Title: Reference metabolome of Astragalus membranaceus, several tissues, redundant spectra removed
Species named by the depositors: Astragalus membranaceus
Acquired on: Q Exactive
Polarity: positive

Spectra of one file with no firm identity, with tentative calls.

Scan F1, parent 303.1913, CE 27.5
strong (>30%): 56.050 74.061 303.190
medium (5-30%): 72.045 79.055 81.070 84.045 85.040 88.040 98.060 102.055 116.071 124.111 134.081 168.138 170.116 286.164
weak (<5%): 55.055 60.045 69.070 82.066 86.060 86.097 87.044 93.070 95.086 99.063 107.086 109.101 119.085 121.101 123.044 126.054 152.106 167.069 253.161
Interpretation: Mass differences fit NH3 to 286.164. Low-mass fragments fit 168.138 C10H18NO+, 134.081 C5H12NO3+, 116.071 C5H10NO2+, 102.055 C4H8NO2+, 98.060 C5H8NO+, 95.086 C7H11+, 93.070 C7H9+, 88.040 C3H6NO2+, 85.040 C3H5N2O+, 84.045 C4H6NO+, 81.070 C6H9+, 79.055 C6H7+, 72.045 C3H6NO+. Often a marker: 84.045 (glutamate or glutamine fragment); isomers are possible. No confident formula. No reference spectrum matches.

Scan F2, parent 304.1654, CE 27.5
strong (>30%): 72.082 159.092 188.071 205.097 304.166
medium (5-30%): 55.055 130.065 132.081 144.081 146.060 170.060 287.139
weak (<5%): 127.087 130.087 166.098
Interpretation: Likely Val-trp, CC(C)C(N)C(=O)NC(Cc1c[nH]c2ccccc12)C(=O)O or a close isomer (C16H21N3O3, [M+H]+). Class: Carboxylic acids and derivatives. (p = 0.87).
Ranked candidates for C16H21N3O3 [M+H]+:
Val-trp, CC(C)C(N)C(=O)NC(Cc1c[nH]c2ccccc12)C(=O)O: 87%
none of these: 13%
Peak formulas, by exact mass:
304.166 = C16H22N3O3+ precursor
287.139 = C16H19N2O3+
205.097 = C11H13N2O2+
188.071 = C11H10NO2+
170.060 = C11H8NO+
159.092 = C10H11N2+
146.060 = C9H8NO+
144.081 = C10H10N+
132.081 = C9H10N+
130.065 = C9H8N+
72.082 = C4H10N+
55.055 = C4H7+

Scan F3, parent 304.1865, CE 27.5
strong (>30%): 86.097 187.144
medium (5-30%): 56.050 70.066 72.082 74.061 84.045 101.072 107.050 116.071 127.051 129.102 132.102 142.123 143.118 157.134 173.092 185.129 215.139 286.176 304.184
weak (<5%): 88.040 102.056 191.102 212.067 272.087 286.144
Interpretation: [M+H]+ of C13H25N3O5; a weak lead is Thr-Ala-Ile, CCC(C)C(NC(=O)C(C)NC(=O)C(N)C(C)O)C(=O)O or something close to it. Class: Polypeptides. (p = 0.51).
Peak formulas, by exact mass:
304.184 = C13H26N3O5+ precursor
286.176 = C13H24N3O4+
215.139 = C10H19N2O3+
187.144 = C9H19N2O2+
185.129 = C9H17N2O2+
173.092 = C7H13N2O3+
157.134 = C8H17N2O+
143.118 = C7H15N2O+
142.123 = C8H16NO+
132.102 = C6H14NO2+
129.102 = C6H13N2O+
127.051 = C5H7N2O2+
116.071 = C5H10NO2+
107.050 = C7H7O+
102.056 = C4H8NO2+
101.072 = C4H9N2O+
86.097 = C5H12N+
84.045 = C4H6NO+
74.061 = C3H8NO+
72.082 = C4H10N+
70.066 = C4H8N+
56.050 = C3H6N+
